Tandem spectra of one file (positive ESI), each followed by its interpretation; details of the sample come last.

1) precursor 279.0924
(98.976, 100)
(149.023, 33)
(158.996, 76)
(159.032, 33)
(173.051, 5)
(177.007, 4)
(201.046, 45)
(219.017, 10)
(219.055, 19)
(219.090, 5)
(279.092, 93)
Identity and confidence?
Composition C18H16OP+; not identified further. Much of the strong signal is not assigned to this ion. RT 0.1 min.

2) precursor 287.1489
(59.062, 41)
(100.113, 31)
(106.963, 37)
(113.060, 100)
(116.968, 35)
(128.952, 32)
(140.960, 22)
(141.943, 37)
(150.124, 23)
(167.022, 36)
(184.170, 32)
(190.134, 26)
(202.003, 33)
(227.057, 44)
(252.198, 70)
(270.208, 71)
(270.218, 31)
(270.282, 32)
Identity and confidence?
Ion formula probably C14H23O6+. The call may need more than this one scan. Much of the strong signal is not assigned to this ion. RT 0.1 min.

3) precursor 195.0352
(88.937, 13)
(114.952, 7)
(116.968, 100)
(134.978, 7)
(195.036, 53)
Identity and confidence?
Reads as inorganic or metal-containing ion. Confidence 0.80. RT 0.1 min.

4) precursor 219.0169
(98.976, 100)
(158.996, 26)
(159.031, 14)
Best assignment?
Reads as metal adduct ion. Confidence 0.66. RT 0.1 min.

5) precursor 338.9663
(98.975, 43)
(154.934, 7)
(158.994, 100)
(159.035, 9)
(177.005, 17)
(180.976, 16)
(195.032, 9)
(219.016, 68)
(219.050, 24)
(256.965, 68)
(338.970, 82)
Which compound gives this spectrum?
Reads as inorganic or metal-containing ion. This scan alone may not settle the call. Confidence 0.78. RT 0.1 min.

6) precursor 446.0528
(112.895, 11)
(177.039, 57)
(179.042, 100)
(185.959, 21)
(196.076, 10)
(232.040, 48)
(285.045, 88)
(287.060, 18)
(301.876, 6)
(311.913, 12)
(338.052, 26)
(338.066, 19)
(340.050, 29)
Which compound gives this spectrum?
Formula candidates: C12H20N3O11S2+ 0.11. RT 0.4 min.

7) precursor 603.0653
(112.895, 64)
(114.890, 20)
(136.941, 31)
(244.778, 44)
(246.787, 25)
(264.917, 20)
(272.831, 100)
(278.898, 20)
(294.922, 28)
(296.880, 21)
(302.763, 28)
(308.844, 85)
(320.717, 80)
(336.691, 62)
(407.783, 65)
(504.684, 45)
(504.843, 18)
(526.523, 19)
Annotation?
Reads as inorganic or metal-containing ion. This scan alone may not settle the call. Confidence 0.78. RT 0.4 min.

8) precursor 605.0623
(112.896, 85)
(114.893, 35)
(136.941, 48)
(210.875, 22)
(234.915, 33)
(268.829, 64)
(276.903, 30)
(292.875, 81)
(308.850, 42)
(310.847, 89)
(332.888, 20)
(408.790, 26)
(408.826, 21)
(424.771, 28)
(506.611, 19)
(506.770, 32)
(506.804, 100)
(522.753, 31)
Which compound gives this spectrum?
Reads as inorganic or metal-containing ion. Confidence 0.80. RT 0.4 min.

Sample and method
Source: Mus musculus
Treatment: control diet
Method: QTOF positive mode
Material: sciatic nerve
Time: 36 weeks of age
Strain: BL6 (C57BL/6J)
Genotype: wild type
Data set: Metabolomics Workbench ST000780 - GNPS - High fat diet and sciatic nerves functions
